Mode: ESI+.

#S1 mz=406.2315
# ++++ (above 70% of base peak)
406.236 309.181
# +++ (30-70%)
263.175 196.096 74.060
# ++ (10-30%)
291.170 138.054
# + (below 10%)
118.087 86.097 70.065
Fragments with one fitting formula: 86.097 C5H12N+, 74.060 C3H8NO+, 70.065 C4H8N+. Formula: undetermined. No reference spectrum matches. Elutes at 5.6 min.

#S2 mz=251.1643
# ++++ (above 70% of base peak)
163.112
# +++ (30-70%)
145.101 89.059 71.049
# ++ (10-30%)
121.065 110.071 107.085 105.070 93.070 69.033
Likely formula C15H22O3 ([M+H]+, ion C15H23O3+). Estimated probability 0.84. Elutes at 5.7 min.
Annotated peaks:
  69.033: C4H5O+
  71.049: C4H7O+
  93.070: C7H9+
  105.070: C8H9+
  107.085: C8H11+
  121.065: C8H9O+
  145.101: C11H13+
  163.112: C11H15O+ (C4H8O2 lost)

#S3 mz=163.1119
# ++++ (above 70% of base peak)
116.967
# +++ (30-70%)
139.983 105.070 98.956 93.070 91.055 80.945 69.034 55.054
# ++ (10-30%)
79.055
Composition C11H15O+; not identified further. Estimated probability 0.99. Elutes at 5.7 min.
Annotated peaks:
  55.054: C4H7+
  69.034: C4H5O+ (C7H10 lost)
  79.055: C6H7+ (C5H8O lost)
  91.055: C7H7+ (C4H8O lost)
  93.070: C7H9+ (C4H6O lost)
  105.070: C8H9+ (C3H6O lost)

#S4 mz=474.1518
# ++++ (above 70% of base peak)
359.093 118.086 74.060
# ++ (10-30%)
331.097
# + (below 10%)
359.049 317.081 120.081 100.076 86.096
Fragments with one fitting formula: 120.081 C8H10N+, 118.086 C5H12NO2+, 100.076 C5H10NO+, 86.096 C5H12N+, 74.060 C3H8NO+. Candidate ion formulas, none certain: C25H25NNaO7+ 0.22. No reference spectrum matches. Elutes at 5.7 min.

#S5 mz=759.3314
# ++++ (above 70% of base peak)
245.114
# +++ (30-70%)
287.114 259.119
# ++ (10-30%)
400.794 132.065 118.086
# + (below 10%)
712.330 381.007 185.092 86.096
Fragments with one fitting formula: 132.065 C5H10NO3+, 118.086 C5H12NO2+. Formula: undetermined. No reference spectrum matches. Elutes at 5.7 min.

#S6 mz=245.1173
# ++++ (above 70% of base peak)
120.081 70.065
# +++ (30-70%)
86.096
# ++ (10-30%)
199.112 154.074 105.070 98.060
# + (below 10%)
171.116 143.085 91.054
Neutral losses: CH2O2 to 199.112. Fragments with one fitting formula: 171.116 C13H15+, 143.085 C11H11+, 120.081 C8H10N+, 105.070 C8H9+, 98.060 C5H8NO+, 91.054 C7H7+, 86.096 C5H12N+, 70.065 C4H8N+. Formula: undetermined. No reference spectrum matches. Elutes at 5.7 min.

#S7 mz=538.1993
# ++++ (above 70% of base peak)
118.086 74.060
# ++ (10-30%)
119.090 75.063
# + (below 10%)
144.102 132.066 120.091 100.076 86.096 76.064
Fragments with one fitting formula: 132.066 C5H10NO3+, 118.086 C5H12NO2+, 100.076 C5H10NO+, 74.060 C3H8NO+. Candidate ion formulas, none certain: C18H36NO17+ 0.13. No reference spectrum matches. Elutes at 5.7 min.

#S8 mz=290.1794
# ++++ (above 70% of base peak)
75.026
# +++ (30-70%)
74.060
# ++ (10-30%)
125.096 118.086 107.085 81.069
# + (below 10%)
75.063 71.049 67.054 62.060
Fragments with one fitting formula: 125.096 C8H13O+, 118.086 C5H12NO2+, 81.069 C6H9+, 74.060 C3H8NO+, 71.049 C4H7O+, 67.054 C5H7+, 62.060 C2H8NO+. Candidate ion formulas, none certain: C14H28NO3S+ 0.36. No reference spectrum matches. Elutes at 5.7 min.

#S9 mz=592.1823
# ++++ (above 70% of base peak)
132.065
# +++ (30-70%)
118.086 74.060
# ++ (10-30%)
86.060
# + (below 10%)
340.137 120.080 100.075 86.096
Candidate ion formulas, none certain: C31H30NO11+ 0.64. Assuming C31H30NO11+: main product ions: 132.065 C5H10NO3+, 120.080 C8H10N+, 118.086 C5H12NO2+, 100.075 C5H10NO+, 86.096 C5H12N+, 86.060 C4H8NO+, 74.060 C3H8NO+. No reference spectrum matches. Elutes at 5.7 min.

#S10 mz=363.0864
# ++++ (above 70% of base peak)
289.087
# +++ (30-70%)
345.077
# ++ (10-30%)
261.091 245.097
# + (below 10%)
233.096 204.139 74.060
Composition C21H15O6+; not identified further. Elutes at 5.7 min.

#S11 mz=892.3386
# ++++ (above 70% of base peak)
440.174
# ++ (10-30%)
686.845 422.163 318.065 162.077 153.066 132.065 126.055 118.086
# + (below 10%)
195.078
Fragments with one fitting formula: 153.066 C7H9N2O2+, 132.065 C5H10NO3+, 126.055 C6H8NO2+, 118.086 C5H12NO2+. Formula: undetermined. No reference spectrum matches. Elutes at 5.7 min.

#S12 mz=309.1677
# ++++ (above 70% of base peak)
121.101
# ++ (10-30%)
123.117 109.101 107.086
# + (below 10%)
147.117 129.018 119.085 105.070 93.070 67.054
Fragments with one fitting formula: 147.117 C11H15+, 129.018 C5H5O4+, 123.117 C9H15+, 121.101 C9H13+, 119.085 C9H11+, 109.101 C8H13+, 107.086 C8H11+, 105.070 C8H9+, 93.070 C7H9+, 67.054 C5H7+. Candidate ion formulas, none certain: C15H26NaO5+ 0.11. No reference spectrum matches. Elutes at 5.8 min.

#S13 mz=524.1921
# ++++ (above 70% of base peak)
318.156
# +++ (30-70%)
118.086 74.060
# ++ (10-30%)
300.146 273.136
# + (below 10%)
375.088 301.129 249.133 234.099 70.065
Fragments with one fitting formula: 118.086 C5H12NO2+, 74.060 C3H8NO+. Formula: undetermined. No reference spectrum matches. Elutes at 5.8 min.

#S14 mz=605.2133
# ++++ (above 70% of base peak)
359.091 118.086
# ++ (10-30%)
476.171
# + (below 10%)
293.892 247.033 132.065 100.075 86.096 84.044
Neutral losses: C5H7NO3 to 476.171. Fragments with one fitting formula: 118.086 C5H12NO2+. Candidate ion formulas, none certain: C32H33N2O10+ 0.33. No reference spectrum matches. Elutes at 5.8 min.

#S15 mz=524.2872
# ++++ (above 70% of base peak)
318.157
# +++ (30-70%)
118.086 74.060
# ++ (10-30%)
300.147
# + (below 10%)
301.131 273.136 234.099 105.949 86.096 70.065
Fragments with one fitting formula: 118.086 C5H12NO2+, 86.096 C5H12N+, 74.060 C3H8NO+, 70.065 C4H8N+. Formula: undetermined. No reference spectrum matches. Elutes at 5.8 min.

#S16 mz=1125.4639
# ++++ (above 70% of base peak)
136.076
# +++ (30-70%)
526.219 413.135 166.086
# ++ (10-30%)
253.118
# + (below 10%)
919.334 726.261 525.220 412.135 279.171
Fragments with one fitting formula: 166.086 C9H12NO2+, 136.076 C8H10NO+. Formula: undetermined. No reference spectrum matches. Elutes at 5.8 min.

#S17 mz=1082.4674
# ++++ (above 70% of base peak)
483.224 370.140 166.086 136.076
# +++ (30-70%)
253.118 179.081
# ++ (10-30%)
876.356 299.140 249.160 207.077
Best ion formula, uncertain: C50H68N9O18+. Likely class: Carboxylic acids and derivatives. Estimated probability 0.84. Elutes at 5.8 min.
Structure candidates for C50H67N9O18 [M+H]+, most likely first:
  Bosamycin B, COc1cc(O)ccc1CC(NC(=O)C(CO)NC(=O)C(NC(=O)C(CC(C)C)NC(=O)C(Cc1ccc(O)cc1)NC(=O)C(Cc1ccc(O)cc1)NC(N)=O)C(O)C(=O)O)C(=O)NC(CC(C)C)C(=O)NCC(=O)O (0.15)
  something else (0.85)
Annotated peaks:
  136.076: C8H10NO+
  166.086: C9H12NO2+
  179.081: C9H11N2O2+
  207.077: C10H11N2O3+
  249.160: C14H21N2O2+
  253.118: C12H17N2O4+

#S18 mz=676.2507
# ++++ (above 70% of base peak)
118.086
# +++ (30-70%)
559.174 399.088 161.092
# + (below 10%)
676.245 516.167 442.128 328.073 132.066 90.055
Fragments with one fitting formula: 161.092 C6H13N2O3+, 118.086 C5H12NO2+. Formula: undetermined. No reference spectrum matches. Elutes at 5.8 min.

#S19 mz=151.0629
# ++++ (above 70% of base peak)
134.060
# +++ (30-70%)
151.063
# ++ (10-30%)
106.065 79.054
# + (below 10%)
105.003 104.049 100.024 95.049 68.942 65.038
Fragments with one fitting formula: 106.065 C7H8N+, 95.049 C6H7O+, 79.054 C6H7+. Formula: undetermined. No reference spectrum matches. Elutes at 5.8 min.

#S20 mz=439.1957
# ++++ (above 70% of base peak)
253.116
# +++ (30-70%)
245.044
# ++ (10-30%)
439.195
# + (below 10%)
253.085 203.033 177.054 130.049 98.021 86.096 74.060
Likely formula C21H28N4O5 ([M+Na]+, ion C21H28N4NaO5+). Another ion of the same compound would help confirm this. Estimated probability 0.75. Elutes at 5.8 min.
Annotated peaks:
  74.060: C3H8NO+
  245.044: C13H9O5+
  253.116: C10H18N2NaO4+
  439.195: precursor

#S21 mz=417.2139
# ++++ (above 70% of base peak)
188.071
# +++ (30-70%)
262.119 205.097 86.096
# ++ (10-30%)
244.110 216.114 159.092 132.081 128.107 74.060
Tentatively CC(=O)NC(CC(C)C)C(=O)NCC(=O)NC(Cc1c[nH]c2ccccc12)C(=O)O or a related isomer (C21H28N4O5, [M+H]+). Estimated probability 0.51. Elutes at 5.8 min.
Structure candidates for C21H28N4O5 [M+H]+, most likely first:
  CC(=O)NC(CC(C)C)C(=O)NCC(=O)NC(Cc1c[nH]c2ccccc12)C(=O)O (0.35)
  CC(C)CC(=O)NC(CCC(N)=O)C(=O)NC(Cc1c[nH]c2ccccc12)C(=O)O (0.07)
  CC(=O)NCC(=O)NC(CC(C)C)C(=O)NC(Cc1c[nH]c2ccccc12)C(=O)O (in silico) (0.06)
  something else (0.52)
Annotated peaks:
  74.060: C3H8NO+
  86.096: C5H12N+
  128.107: C7H14NO+
  132.081: C9H10N+
  159.092: C10H11N2+
  188.071: C11H10NO2+
  205.097: C11H13N2O2+
  216.114: C12H14N3O+
  244.110: C15H16O3+•
  262.119: C13H16N3O3+

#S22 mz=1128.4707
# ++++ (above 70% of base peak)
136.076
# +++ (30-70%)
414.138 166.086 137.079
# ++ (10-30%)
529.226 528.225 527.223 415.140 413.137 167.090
Fragments with one fitting formula: 166.086 C9H12NO2+, 136.076 C8H10NO+. Formula: undetermined. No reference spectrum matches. Elutes at 5.8 min.

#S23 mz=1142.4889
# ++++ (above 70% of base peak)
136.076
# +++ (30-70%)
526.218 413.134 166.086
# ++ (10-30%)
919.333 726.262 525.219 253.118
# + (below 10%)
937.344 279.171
Fragments with one fitting formula: 166.086 C9H12NO2+, 136.076 C8H10NO+. Formula: undetermined. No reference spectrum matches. Elutes at 5.8 min.

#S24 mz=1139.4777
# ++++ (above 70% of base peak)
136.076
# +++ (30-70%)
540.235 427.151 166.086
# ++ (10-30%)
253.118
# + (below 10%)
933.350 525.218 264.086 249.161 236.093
Fragments with one fitting formula: 166.086 C9H12NO2+, 136.076 C8H10NO+. Formula: undetermined. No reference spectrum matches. Elutes at 5.8 min.

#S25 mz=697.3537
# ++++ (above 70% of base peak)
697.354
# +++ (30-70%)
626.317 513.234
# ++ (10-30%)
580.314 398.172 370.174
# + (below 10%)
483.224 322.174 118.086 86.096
Fragments with one fitting formula: 118.086 C5H12NO2+, 86.096 C5H12N+. Formula: undetermined. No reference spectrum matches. Elutes at 5.9 min.

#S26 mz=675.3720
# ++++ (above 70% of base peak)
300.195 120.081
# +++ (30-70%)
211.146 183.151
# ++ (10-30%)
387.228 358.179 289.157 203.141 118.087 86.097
Best ion formula, uncertain: C33H51N6O9+. Estimated probability 0.55. Elutes at 5.9 min.
Annotated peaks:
  86.097: C5H12N+
  118.087: C5H12NO2+
  120.081: C8H10N+
  203.141: C12H17N3+•
  289.157: C19H19N3+•
  300.195: C17H24N4O+•
  387.228: C22H31N2O4+

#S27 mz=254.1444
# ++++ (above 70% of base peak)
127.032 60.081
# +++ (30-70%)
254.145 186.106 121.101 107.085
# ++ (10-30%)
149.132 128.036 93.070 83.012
Formula: undetermined. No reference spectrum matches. Elutes at 5.9 min.

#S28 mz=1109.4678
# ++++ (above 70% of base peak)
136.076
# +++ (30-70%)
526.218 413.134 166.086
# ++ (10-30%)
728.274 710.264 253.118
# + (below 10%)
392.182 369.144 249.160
Fragments with one fitting formula: 166.086 C9H12NO2+, 136.076 C8H10NO+. Formula: undetermined. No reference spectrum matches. Elutes at 5.9 min.

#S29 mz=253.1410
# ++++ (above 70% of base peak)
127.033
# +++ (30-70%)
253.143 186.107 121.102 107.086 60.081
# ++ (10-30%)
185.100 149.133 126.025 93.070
Fragments with one fitting formula: 60.081 C3H10N+. Formula: undetermined. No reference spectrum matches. Elutes at 5.9 min.

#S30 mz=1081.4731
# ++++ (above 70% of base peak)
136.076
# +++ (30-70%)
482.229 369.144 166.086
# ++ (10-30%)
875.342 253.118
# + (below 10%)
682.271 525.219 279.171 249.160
Likely formula C51H68N8O18 ([M+H]+, ion C51H69N8O18+). Likely class: Carboxylic acids and derivatives. Estimated probability 0.87. Elutes at 5.9 min.
Structure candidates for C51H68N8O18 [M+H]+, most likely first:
  Bosamycin D, COc1cc(O)ccc1CC(NC(=O)C(CO)NC(=O)C(NC(=O)C(CC(C)C)NC(=O)C(Cc1ccc(O)cc1)NC(=O)C(Cc1ccc(O)cc1)NC(C)=O)C(O)C(=O)O)C(=O)NC(CC(C)C)C(=O)NCC(=O)O (0.50)
  something else (0.50)
Annotated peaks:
  136.076: C8H10NO+
  166.086: C9H12NO2+
  249.160: C14H21N2O2+
  253.118: C12H17N2O4+
  279.171: C15H23N2O3+
  369.144: C20H21N2O5+

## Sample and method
Species: Amycolatopsis japonicum
Instrument: Orbitrap ID-X
Preparation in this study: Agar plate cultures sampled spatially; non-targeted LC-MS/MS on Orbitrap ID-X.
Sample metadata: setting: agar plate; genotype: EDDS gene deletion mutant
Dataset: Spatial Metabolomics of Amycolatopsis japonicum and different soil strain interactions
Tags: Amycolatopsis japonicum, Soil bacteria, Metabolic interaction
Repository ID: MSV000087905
